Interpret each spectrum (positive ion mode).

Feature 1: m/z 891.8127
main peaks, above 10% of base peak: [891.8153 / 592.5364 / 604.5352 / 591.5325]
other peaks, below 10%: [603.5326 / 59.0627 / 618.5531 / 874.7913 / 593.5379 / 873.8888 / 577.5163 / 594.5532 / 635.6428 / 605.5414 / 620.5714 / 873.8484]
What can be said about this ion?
Tentative composition C56H108NO6+. What was isolated is the M+1 isotope of that ion. It comes off at 10.7 min.

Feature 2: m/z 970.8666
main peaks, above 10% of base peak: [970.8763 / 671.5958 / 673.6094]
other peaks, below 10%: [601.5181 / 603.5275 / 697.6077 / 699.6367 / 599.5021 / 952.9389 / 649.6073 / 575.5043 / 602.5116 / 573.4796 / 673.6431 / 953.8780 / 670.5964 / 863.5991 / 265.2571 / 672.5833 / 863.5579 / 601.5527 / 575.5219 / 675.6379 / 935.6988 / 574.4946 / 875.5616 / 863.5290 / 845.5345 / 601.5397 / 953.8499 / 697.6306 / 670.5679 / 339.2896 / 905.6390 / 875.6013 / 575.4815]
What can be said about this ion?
Tentative composition C62H116NO6+. A better scan would help confirm this. It comes off at 11.2 min.
Peak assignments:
- 575.5043 C37H67O4+
- 575.5219 C34H71O6+
- 599.5021 C39H67O4+
- 601.5181 C39H69O4+
- 601.5527 C40H73O3+
- 602.5116 C38H68NO4+
- 670.5964 C40H80NO6+
- 671.5958 C44H79O4+
- 673.6094 C44H81O4+
- 697.6077 C46H81O4+
- 970.8763 precursor

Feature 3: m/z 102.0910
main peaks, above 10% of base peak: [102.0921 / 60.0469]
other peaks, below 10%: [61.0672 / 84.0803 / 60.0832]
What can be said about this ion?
Tentative composition C5H12NO+. It comes off at 12.8 min.

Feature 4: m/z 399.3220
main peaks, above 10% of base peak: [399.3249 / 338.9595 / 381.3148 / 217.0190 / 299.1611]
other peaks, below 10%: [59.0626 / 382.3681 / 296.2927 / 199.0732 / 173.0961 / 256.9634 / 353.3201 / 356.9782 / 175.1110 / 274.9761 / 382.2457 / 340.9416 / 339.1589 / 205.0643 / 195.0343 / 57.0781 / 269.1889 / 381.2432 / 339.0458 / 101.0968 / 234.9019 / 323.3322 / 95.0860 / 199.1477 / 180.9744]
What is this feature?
Mass differences fit H2O to 381.3148, CH2O2 to 353.3201. No formula scored well. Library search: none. It comes off at 13.1 min.

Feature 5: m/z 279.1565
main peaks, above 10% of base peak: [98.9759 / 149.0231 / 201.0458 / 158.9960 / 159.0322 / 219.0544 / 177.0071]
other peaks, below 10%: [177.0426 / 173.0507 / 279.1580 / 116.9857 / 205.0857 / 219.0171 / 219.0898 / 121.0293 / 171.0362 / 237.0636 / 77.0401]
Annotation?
Reads as calcium adduct ion (CaC10H27N2O4+). It comes off at 15.6 min.

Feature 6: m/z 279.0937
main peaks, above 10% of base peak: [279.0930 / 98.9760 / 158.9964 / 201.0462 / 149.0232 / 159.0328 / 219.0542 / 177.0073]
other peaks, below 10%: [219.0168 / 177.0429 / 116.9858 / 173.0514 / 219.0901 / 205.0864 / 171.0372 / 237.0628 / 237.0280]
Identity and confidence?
Composition C18H16OP+; not identified further. Some main peaks are unassigned, so the spectrum may be mixed. It comes off at 19.3 min.

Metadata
Source: Homo sapiens
Treatment: aromatase inhibitor therapy
Method: positive mode
Clinical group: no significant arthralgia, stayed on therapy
Time: 3 months
Material: serum
Dataset: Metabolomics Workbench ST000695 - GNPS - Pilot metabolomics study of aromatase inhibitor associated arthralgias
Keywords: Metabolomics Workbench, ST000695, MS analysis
